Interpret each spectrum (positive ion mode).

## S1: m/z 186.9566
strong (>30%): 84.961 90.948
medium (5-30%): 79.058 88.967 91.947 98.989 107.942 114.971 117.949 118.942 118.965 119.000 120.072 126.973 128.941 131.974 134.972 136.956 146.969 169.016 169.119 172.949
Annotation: Reads as inorganic or metal-containing ion. A better scan would help confirm this. Estimated probability 0.78. Observed at 6.9 min.

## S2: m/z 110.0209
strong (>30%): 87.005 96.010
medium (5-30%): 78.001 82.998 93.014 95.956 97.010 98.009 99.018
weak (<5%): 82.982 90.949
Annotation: Likely magnesium adduct ion: MgC2H4N3O+. A better scan would help confirm this. Estimated probability 0.90. Observed at 6.8 min.

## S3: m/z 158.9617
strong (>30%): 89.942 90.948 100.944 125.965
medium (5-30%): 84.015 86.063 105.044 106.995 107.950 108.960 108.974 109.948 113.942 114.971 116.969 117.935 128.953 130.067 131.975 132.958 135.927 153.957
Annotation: Reads as inorganic or metal-containing ion. A better scan would help confirm this. Estimated probability 0.78. Observed at 6.9 min.

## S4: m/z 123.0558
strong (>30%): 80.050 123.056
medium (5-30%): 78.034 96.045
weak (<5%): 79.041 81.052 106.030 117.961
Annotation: Likely Nicotinamide, NC(=O)c1cccnc1 (C6H6N2O, [M+H]+). Likely class: Pyridines and derivatives. Estimated probability 0.90. Observed at 6.7 min.
Peak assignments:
123.056 = precursor
96.045 = C5H6NO+ (loss of HCN)
80.050 = C5H6N+ (loss of HNCO)
78.034 = C5H4N+ (loss of CH3NO)
Possible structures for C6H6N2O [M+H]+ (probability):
Nicotinamide, NC(=O)c1cccnc1 (0.90)
something else (0.10)

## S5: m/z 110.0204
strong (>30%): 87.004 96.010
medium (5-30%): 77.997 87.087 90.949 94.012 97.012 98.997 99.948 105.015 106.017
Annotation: Likely magnesium adduct ion: MgC2H4N3O+. A better scan would help confirm this. Estimated probability 0.90. Observed at 6.8 min.

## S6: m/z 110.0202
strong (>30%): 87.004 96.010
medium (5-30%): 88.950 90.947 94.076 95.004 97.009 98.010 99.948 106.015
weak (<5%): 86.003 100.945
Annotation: Likely magnesium adduct ion: MgC2H7O2Na+. A better scan would help confirm this. Estimated probability 0.80. Observed at 6.9 min.

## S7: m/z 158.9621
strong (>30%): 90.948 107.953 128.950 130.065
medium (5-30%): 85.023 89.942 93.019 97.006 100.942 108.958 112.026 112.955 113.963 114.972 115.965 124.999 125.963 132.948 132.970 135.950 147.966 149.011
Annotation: Reads as inorganic or metal-containing ion. A better scan would help confirm this. Estimated probability 0.78. Observed at 6.9 min.

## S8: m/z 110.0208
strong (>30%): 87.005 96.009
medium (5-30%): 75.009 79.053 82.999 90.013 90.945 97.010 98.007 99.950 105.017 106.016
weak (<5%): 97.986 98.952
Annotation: Likely magnesium adduct ion: MgC2H4N3O+. A better scan would help confirm this. Estimated probability 0.90. Observed at 6.8 min.

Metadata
Species: Mus musculus
MS platform: maXis
Health: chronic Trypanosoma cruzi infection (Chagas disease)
Material: heart tissue
Data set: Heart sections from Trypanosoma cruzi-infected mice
